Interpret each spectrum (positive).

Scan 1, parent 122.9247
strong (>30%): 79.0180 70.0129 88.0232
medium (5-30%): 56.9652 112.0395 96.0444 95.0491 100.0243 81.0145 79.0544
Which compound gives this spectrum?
Not annotated. Elutes at 39 s.

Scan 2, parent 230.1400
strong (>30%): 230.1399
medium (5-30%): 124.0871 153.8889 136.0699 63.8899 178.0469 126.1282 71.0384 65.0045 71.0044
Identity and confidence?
Tentative composition C12H16N5+. This ion alone may not settle the call. Elutes at 156 s.

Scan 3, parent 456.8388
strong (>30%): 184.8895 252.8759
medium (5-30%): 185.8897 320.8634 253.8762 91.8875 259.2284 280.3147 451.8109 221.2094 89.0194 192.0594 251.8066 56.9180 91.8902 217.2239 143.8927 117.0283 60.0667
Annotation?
Reads as inorganic or metal-containing ion. (p = 0.80). Elutes at 404 s.

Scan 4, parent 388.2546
strong (>30%): 89.0598 [C4H9O2+] 133.0862 [C6H13O3+]
medium (5-30%): 90.9766 371.2273 [C16H35O9+ (NH3 lost)] 177.1125 [C8H17O4+] 80.9481 175.7974 376.7054 176.2076 307.1718 370.3946 144.1294 186.9350 129.0672 90.0632 187.1823 178.8483
What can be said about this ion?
[M+NH4]+ of C16H34O9; probably Octaethylene glycol, OCCOCCOCCOCCOCCOCCOCCOCCO or a near isomer. (p = 0.88). Elutes at 530 s.
Chance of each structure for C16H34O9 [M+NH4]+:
- Octaethylene glycol, OCCOCCOCCOCCOCCOCCOCCOCCO, p=0.43
- something else, p=0.57

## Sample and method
Acquired on: Q Exactive
Study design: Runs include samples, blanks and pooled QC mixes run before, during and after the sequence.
Title: Laboratory UC Berkeley Metabolomics
Accession: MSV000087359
